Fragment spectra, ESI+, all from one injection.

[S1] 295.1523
strong (>30%): 111.006 [C3H4NaO3+ (C11H20O2 lost)] 295.152 [C14H24NaO5+ (precursor)]
medium (5-30%): 70.066 133.065 [C9H9O+ (C5H15NaO4 lost)] 189.125 [C11H18NaO+ (C3H6O4 lost)] 215.141 [C13H20NaO+ (CH4O4 lost)] 277.142 [C14H22NaO4+ (H2O lost)]
weak (<5%): 86.097 136.076 231.113
Identity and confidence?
Ion C14H24NaO5+, likely [M+Na]+ of C14H24O5; structure open. (p = 0.88). RT = 556 s

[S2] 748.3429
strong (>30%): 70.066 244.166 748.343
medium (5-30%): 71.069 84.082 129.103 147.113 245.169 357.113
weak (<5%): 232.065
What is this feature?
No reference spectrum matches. Formula: undetermined. By mass alone: 147.113 C6H15N2O2+, 129.103 C6H13N2O+, 84.082 C5H10N+. RT = 557 s

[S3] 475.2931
strong (>30%): 70.066 [C4H8N+] 263.140 [C14H19N2O3+]
medium (5-30%): 86.097 [C5H12N+] 120.081 [C8H10N+] 211.145 [C11H19N2O2+] 217.134 [C13H17N2O+] 245.129 [C14H17N2O2+] 265.156 [C14H21N2O3+] 362.208 [C19H28N3O4+ (C6H11NO lost)] 475.293 [C25H39N4O5+ (precursor)]
What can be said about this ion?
Ion C25H39N4O5+, likely [M+H]+ of C25H38N4O5; structure open. Class: Polypeptides. This scan alone may not settle the call. (p = 0.88). RT = 559 s.
Possible structures for C25H38N4O5 [M+H]+ (probability): CC(C)CC(NC(=O)C1CCCN1C(=O)C(N)C(C)C)C(=O)NC(Cc1ccccc1)C(=O)O (in silico) (7%); CCC(C)C(NC(=O)C1CCCN1C(=O)C(N)C(C)C)C(=O)NC(Cc1ccccc1)C(=O)O (in silico) (3%); something else (90%)

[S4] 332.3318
strong (>30%): 70.066 [C4H8N+] 91.055 [C7H7+] 120.081 [C8H10N+] 332.332 [C23H42N+ (precursor)]
medium (5-30%): 84.081 [C5H10N+] 86.097 [C5H12N+] 116.071 166.087 240.269 [C16H34N+ (C7H8 lost)] 313.795
Identity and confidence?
Tentatively Benzyl-dimethyl-tetradecylammonium, CCCCCCCCCCCCCC[N+](C)(C)Cc1ccccc1 or a related isomer (C23H42N, [M]+). Class: Benzene and substituted derivatives. (p = 0.70). RT = 560 s.
Possible structures for C23H42N [M]+ (probability): Benzyl-dimethyl-tetradecylammonium, CCCCCCCCCCCCCC[N+](C)(C)Cc1ccccc1 (35%); something else (65%)

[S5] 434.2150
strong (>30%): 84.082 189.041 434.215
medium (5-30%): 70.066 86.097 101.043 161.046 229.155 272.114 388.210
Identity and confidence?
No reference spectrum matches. Formula candidates: C19H36N3O4S2+, score 0.08. Precursor loses CH2O2 to 388.210. By mass alone: 86.097 C5H12N+, 84.082 C5H10N+. Commonly read as 84.082 (lysine or pipecolate immonium), though other structures fit. RT = 562 s

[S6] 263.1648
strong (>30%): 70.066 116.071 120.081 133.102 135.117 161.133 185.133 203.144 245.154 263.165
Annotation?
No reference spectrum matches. Formula: undetermined. Precursor loses H2O to 245.154, C2H4O2 to 203.144. By mass alone: 161.133 C12H17+, 135.117 C10H15+, 133.102 C10H13+. RT = 563 s

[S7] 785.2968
strong (>30%): 86.097 [C5H12N+] 120.081 [C8H10N+] 200.140 [C9H18N3O2+] 558.170
medium (5-30%): 183.114 228.135 [C10H18N3O3+] 269.096 279.146 297.156 329.130
Which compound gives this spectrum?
Ion C32H49N8O11S2+, likely [M+H]+ of C32H48N8O11S2; structure open. (p = 0.76). RT = 571 s

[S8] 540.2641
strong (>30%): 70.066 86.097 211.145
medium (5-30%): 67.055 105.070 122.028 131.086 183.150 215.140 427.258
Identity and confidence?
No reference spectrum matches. Formula: undetermined. By mass alone: 131.086 C10H11+, 105.070 C8H9+, 86.097 C5H12N+. Commonly read as 86.097 (leucine or isoleucine immonium), though other structures fit. RT = 573 s

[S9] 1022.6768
strong (>30%): 86.097 [C5H12N+] 227.176 [C12H23N2O2+] 441.272 582.414 685.451 1022.679 [C52H92N7O13+ (precursor)]
medium (5-30%): 199.181 [C11H23N2O+] 338.234 [C19H32NO4+] 356.244 [C19H34NO5+] 469.329
Annotation?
Ion C52H92N7O13+, likely [M+H]+ of C52H91N7O13; structure open. Class: Peptidomimetics. (p = 0.94). RT = 573 s.
Possible structures for C52H91N7O13 [M+H]+ (probability): Surfactin B, CC(C)CCCCCCCCC1CC(=O)NC(CCC(=O)O)C(=O)NC(CC(C)C)C(=O)NC(CC(C)C)C(=O)NC(C(C)C)C(=O)NC(CC(=O)O)C(=O)NC(CC(C)C)C(=O)NC(CC(C)C)C(=O)O1 (30%); CCC(C)CCCCCCCC1CC(=O)NC(CCC(=O)O)C(=O)NC(CC(C)C)C(=O)NC(CC(C)C)C(=O)NC(C(C)C)C(=O)NC(CC(=O)O)C(=O)NC(CC(C)C)C(=O)NC(CC(C)C)C(=O)O1 (17%); CCC(C)C1NC(=O)C(CC(C)C)NC(=O)C(CC(=O)O)NC(=O)C(C(C)C)NC(=O)C(CC(C)C)NC(=O)C(CC(C)C)NC(=O)C(CCC(=O)O)NC(=O)CC(CCCCCCCCC(C)C)OC1=O (16%); Surfactin, CCCCCCCCCCCC1CC(=O)NC(CCC(=O)O)C(=O)NC(CC(C)C)C(=O)NC(CC(C)C)C(=O)NC(C(C)C)C(=O)NC(CC(=O)O)C(=O)NC(CC(C)C)C(=O)NC(CC(C)C)C(=O)O1 (9%); something else (28%)

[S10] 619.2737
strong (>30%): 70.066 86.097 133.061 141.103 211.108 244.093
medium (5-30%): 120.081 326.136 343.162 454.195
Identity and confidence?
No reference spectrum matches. Formula: undetermined. By mass alone: 141.103 C7H13N2O+, 120.081 C8H10N+, 86.097 C5H12N+. Commonly read as 86.097 (leucine or isoleucine immonium), though other structures fit. RT = 575 s

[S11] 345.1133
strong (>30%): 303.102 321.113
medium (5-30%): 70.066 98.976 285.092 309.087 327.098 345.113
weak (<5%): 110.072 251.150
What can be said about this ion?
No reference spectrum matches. Formula: undetermined. Precursor loses C2H2O to 303.102, C2H4O2 to 285.092. RT = 576 s

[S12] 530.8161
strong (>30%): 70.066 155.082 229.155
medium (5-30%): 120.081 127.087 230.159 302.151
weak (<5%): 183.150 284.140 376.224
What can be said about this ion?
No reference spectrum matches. Formula: undetermined. By mass alone: 155.082 C7H11N2O2+, 127.087 C6H11N2O+, 120.081 C8H10N+. RT = 576 s

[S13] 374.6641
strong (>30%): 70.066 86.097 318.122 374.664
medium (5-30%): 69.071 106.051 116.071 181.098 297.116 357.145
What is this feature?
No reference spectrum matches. Formula: undetermined. By mass alone: 116.071 C5H10NO2+, 106.051 C3H8NO3+, 86.097 C5H12N+. Commonly read as 86.097 (leucine or isoleucine immonium), though other structures fit. RT = 577 s

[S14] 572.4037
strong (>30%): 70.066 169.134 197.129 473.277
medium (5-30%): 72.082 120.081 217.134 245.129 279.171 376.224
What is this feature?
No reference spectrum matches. Formula: undetermined. By mass alone: 169.134 C9H17N2O+, 120.081 C8H10N+. RT = 581 s

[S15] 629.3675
strong (>30%): 70.066 [C4H8N+] 155.082 [C7H11N2O2+] 211.145 [C11H19N2O2+] 320.161 [C16H22N3O4+]
medium (5-30%): 72.082 [C4H10N+] 86.097 [C5H12N+] 169.135 [C9H17N2O+] 183.150 [C10H19N2O+] 310.213 [C14H26N6O2+•] 629.368 [C32H49N6O7+ (precursor)]
Identity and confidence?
Tentatively CC(C)CC(NC(=O)C1CCCN1C(=O)C1CCCN1C(=O)C(N)C(C)C)C(=O)NCC(=O)NC(Cc1ccccc1)C(=O)O or a related isomer (C32H48N6O7, [M+H]+). Class: Polypeptides. (p = 0.51). RT = 582 s

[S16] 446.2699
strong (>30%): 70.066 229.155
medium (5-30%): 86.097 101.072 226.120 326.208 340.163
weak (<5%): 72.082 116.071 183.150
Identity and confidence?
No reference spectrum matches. Formula: undetermined. By mass alone: 101.072 C4H9N2O+, 86.097 C5H12N+. RT = 585 s

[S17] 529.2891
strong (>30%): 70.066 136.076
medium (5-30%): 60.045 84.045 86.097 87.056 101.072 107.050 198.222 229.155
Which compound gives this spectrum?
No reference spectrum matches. Formula: undetermined. By mass alone: 136.076 C8H10NO+, 107.050 C7H7O+, 101.072 C4H9N2O+, 87.056 C3H7N2O+, 86.097 C5H12N+, 84.045 C4H6NO+. Commonly read as 136.076 (tyrosine immonium), 86.097 (leucine or isoleucine immonium), 84.045 (glutamate or glutamine fragment), though other structures fit. RT = 585 s

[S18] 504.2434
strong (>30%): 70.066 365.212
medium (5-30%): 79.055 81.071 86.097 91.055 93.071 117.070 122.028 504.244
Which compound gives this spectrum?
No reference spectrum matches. Formula: undetermined. By mass alone: 117.070 C9H9+, 93.071 C7H9+, 91.055 C7H7+, 86.097 C5H12N+. Commonly read as 91.055 (benzyl or tropylium), 86.097 (leucine or isoleucine immonium), though other structures fit. RT = 589 s

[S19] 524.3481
strong (>30%): 70.066 [C4H8N+] 116.071 [C5H10NO2+] 169.134 [C9H17N2O+] 197.129 [C10H17N2O2+] 312.193 [C15H26N3O4+]
medium (5-30%): 72.082 [C4H10N+] 86.097 [C5H12N+] 185.165 [C10H21N2O+] 213.160 [C11H21N2O2+] 409.281
Best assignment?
Tentatively CC(C)CC(NC(=O)C(N)C(C)C)C(=O)N1CCCC1C(=O)NC(C(=O)N1CCCC1C(=O)O)C(C)C or a related isomer (C26H45N5O6, [M+H]+). Class: Polypeptides. (p = 0.60). RT = 592 s.
Possible structures for C26H45N5O6 [M+H]+ (probability): CC(C)CC(NC(=O)C(N)C(C)C)C(=O)N1CCCC1C(=O)NC(C(=O)N1CCCC1C(=O)O)C(C)C (60%); CCC(C)C(NC(=O)C(N)C(C)C)C(=O)N1CCCC1C(=O)NC(C(=O)N1CCCC1C(=O)O)C(C)C (in silico) (3%); something else (37%)

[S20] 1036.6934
strong (>30%): 86.097 [C5H12N+] 199.181 [C11H23N2O+] 685.452
medium (5-30%): 72.082 [C4H10N+] 84.045 [C4H6NO+] 201.124 [C9H17N2O3+] 227.176 [C12H23N2O2+] 352.250 [C20H34NO4+] 370.260 [C20H36NO5+] 441.271
Which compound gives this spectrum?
Ion C53H94N7O13+, likely [M+H]+ of C53H93N7O13; structure open. Class: Peptidomimetics. (p = 0.96). RT = 593 s.
Possible structures for C53H93N7O13 [M+H]+ (probability): Surfactin C, CC(C)CCCCCCCCCC1CC(O)=NC(CCC(=O)O)C(O)=NC(CC(C)C)C(O)=NC(CC(C)C)C(O)=NC(C(C)C)C(O)=NC(CC(=O)O)C(O)=NC(CC(C)C)C(O)=NC(CC(C)C)C(=O)O1 (30%); CCCCCCCCCCCCC1CC(=O)NC(CCC(=O)O)C(=O)NC(CC(C)C)C(=O)NC(CC(C)C)C(=O)NC(C(C)C)C(=O)NC(CC(=O)O)C(=O)NC(CC(C)C)C(=O)NC(CC(C)C)C(=O)O1 (15%); CC(C)CCCCCCCCCCC1OC(=O)C(CC(C)C)NC(=O)C(CC(C)C)NC(=O)C(CC(=O)O)NC(=O)C(C(C)C)NC(=O)C(CC(C)C)NC(=O)C(CC(C)C)NC(=O)C(CCC(=O)O)NC1=O (7%); CCC(C)CCCCCCCCC1CC(O)=NC(CCC(=O)O)C(O)=NC(CC(C)C)C(O)=NC(CC(C)C)C(O)=NC(C(C)C)C(O)=NC(CC(=O)O)C(O)=NC(CC(C)C)C(O)=NC(CC(C)C)C(=O)O1 (6%); CCC(C)CCCCCCCCC1CC(=O)NC(CCC(=O)O)C(=O)NC(CC(C)C)C(=O)NC(CC(C)C)C(=O)NC(C(C)C)C(=O)NC(CC(=O)O)C(=O)NC(CC(C)C)C(=O)NC(C(C)CC)C(=O)O1 (5%); something else (37%)

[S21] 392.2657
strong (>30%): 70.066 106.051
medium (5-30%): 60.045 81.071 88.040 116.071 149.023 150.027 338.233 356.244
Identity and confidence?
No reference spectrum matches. Formula: undetermined. Precursor loses 2 H2O to 356.244. By mass alone: 149.023 C8H5O3+, 116.071 C5H10NO2+, 106.051 C3H8NO3+, 88.040 C3H6NO2+. Commonly read as 149.023 (phthalate), though other structures fit. RT = 594 s

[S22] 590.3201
strong (>30%): 70.066 [C4H8N+] 263.140 [C14H19N2O3+]
medium (5-30%): 72.082 [C4H10N+] 86.097 [C5H12N+] 183.150 [C10H19N2O+] 229.119 [C10H17N2O4+] 362.207
weak (<5%): 116.071 201.124 211.144 [C11H19N2O2+]
Identity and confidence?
Tentatively CC(C)CC(N)C(=O)NC(C(=O)NC(Cc1ccccc1)C(=O)N1CCCC1C(=O)NC(CC(=O)O)C(=O)O)C(C)C or a related isomer (C29H43N5O8, [M+H]+). (p = 0.51). RT = 594 s

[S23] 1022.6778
strong (>30%): 86.097 [C5H12N+] 199.181 [C11H23N2O+] 227.176 [C12H23N2O2+] 338.232 [C17H30N4O3+•] 356.244 [C19H34NO5+]
medium (5-30%): 201.124 [C9H17N2O3+] 245.187 [C12H25N2O3+] 328.187 [C15H26N3O5+] 469.329 685.452
What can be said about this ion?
Ion C52H92N7O13+, likely [M+H]+ of C52H91N7O13; structure open. Class: Peptidomimetics. (p = 0.94). RT = 599 s.
Possible structures for C52H91N7O13 [M+H]+ (probability): Surfactin B, CC(C)CCCCCCCCC1CC(=O)NC(CCC(=O)O)C(=O)NC(CC(C)C)C(=O)NC(CC(C)C)C(=O)NC(C(C)C)C(=O)NC(CC(=O)O)C(=O)NC(CC(C)C)C(=O)NC(CC(C)C)C(=O)O1 (30%); CCC(C)CCCCCCCC1CC(=O)NC(CCC(=O)O)C(=O)NC(CC(C)C)C(=O)NC(CC(C)C)C(=O)NC(C(C)C)C(=O)NC(CC(=O)O)C(=O)NC(CC(C)C)C(=O)NC(CC(C)C)C(=O)O1 (17%); CCC(C)C1NC(=O)C(CC(C)C)NC(=O)C(CC(=O)O)NC(=O)C(C(C)C)NC(=O)C(CC(C)C)NC(=O)C(CC(C)C)NC(=O)C(CCC(=O)O)NC(=O)CC(CCCCCCCCC(C)C)OC1=O (16%); Surfactin, CCCCCCCCCCCC1CC(=O)NC(CCC(=O)O)C(=O)NC(CC(C)C)C(=O)NC(CC(C)C)C(=O)NC(C(C)C)C(=O)NC(CC(=O)O)C(=O)NC(CC(C)C)C(=O)NC(CC(C)C)C(=O)O1 (9%); something else (28%)

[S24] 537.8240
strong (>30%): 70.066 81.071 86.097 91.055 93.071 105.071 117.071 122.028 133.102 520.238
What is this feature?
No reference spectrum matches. Formula: undetermined. By mass alone: 133.102 C10H13+, 117.071 C9H9+, 105.071 C8H9+, 93.071 C7H9+, 91.055 C7H7+, 86.097 C5H12N+. Commonly read as 91.055 (benzyl or tropylium), 86.097 (leucine or isoleucine immonium), though other structures fit. RT = 600 s

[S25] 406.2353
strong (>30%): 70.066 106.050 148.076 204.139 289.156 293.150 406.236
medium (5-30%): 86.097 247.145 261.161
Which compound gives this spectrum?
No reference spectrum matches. Formula: undetermined. By mass alone: 106.050 C3H8NO3+, 86.097 C5H12N+. Commonly read as 86.097 (leucine or isoleucine immonium), though other structures fit. RT = 601 s

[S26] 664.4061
strong (>30%): 70.066 [C4H8N+] 225.160 [C12H21N2O2+] 244.130 [C10H18N3O4+]
medium (5-30%): 86.097 [C5H12N+] 147.077 [C5H11N2O3+] 169.134 [C9H17N2O+] 197.166 [C11H21N2O+] 322.212 [C15H26N6O2+•]
weak (<5%): 169.170 [C10H21N2+] 227.103
Which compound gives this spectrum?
Ion C32H54N7O8+, likely [M+H]+ of C32H53N7O8; structure open. Class: Carboxylic acids and derivatives. (p = 0.80). RT = 605 s

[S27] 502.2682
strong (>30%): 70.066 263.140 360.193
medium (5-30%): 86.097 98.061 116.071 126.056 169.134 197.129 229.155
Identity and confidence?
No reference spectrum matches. Formula: undetermined. By mass alone: 169.134 C9H17N2O+, 126.056 C6H8NO2+, 116.071 C5H10NO2+, 98.061 C5H8NO+, 86.097 C5H12N+. RT = 606 s

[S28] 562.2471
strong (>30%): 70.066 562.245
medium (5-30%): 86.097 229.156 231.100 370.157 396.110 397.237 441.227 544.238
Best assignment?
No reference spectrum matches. Formula: undetermined. Precursor loses H2O to 544.238. By mass alone: 86.097 C5H12N+. Commonly read as 86.097 (leucine or isoleucine immonium), though other structures fit. RT = 606 s

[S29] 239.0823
strong (>30%): 239.082 [C14H11N2O2+ (precursor)]
medium (5-30%): 94.029 [C5H4NO+ (C9H7NO lost)] 118.066 [C8H8N+ (C6H3NO2 lost)]
weak (<5%): 73.048 91.058 116.050 [C8H6N+ (C6H5NO2 lost)] 168.081 [C12H10N+ (C2HNO2 lost)] 207.056 [C13H7N2O+ (CH4O lost)] 211.087 [C13H11N2O+ (CO lost)] 221.085
Best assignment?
Ion C14H11N2O2+, likely [M+H]+ of C14H10N2O2; structure open. (p = 0.88). RT = 607 s.
Possible structures for C14H10N2O2 [M+H]+ (probability): 3-benzylpyrrolo[1,2-a]pyrazine-1,4-dione, O=C1N=C(Cc2ccccc2)C(=O)n2cccc21 (12%); something else (88%)

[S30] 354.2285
strong (>30%): 60.045 [C2H6NO+] 70.066 [C4H8N+] 103.076 [C5H11O2+] 106.051 [C3H8NO3+] 336.218 [C19H30NO4+ (H2O lost)]
medium (5-30%): 59.050 [C3H7O+] 81.071 [C6H9+] 86.097 [C5H12N+] 97.102 [C7H13+] 249.185 [C16H25O2+ (C3H7NO3 lost)]
Identity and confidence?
Ion C19H32NO5+, likely [M+H]+ of C19H31NO5; structure open. (p = 0.83). RT = 607 s

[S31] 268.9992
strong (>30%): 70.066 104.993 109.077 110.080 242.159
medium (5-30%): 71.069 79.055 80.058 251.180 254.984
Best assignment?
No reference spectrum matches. Formula: undetermined. RT = 609 s

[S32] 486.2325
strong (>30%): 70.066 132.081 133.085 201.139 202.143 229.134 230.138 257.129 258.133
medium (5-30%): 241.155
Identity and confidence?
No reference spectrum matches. Formula: undetermined. By mass alone: 132.081 C9H10N+. RT = 613 s

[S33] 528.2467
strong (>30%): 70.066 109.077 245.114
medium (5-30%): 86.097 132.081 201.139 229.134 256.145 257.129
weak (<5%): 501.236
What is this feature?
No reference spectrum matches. Formula: undetermined. By mass alone: 132.081 C9H10N+, 109.077 C6H9N2+, 86.097 C5H12N+. RT = 614 s

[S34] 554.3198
strong (>30%): 70.066 [C4H8N+] 86.097 [C5H12N+] 211.145 [C11H19N2O2+] 229.155 [C11H21N2O3+] 326.208 [C16H28N3O4+]
medium (5-30%): 72.082 [C4H10N+] 116.071 [C5H10NO2+] 183.150 [C10H19N2O+] 197.129 [C10H17N2O2+] 310.213 [C16H28N3O3+]
Best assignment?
Ion C26H44N5O8+, likely [M+H]+ of C26H43N5O8; structure open. (p = 0.77). RT = 616 s

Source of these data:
Species: Bacillus amyloliquefaciens
Instrument: Q Exactive
Preparation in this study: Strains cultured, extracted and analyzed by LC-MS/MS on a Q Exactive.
Strain: GZYCT-4
Study: Tiny Earth JGI strains Batch 1
MassIVE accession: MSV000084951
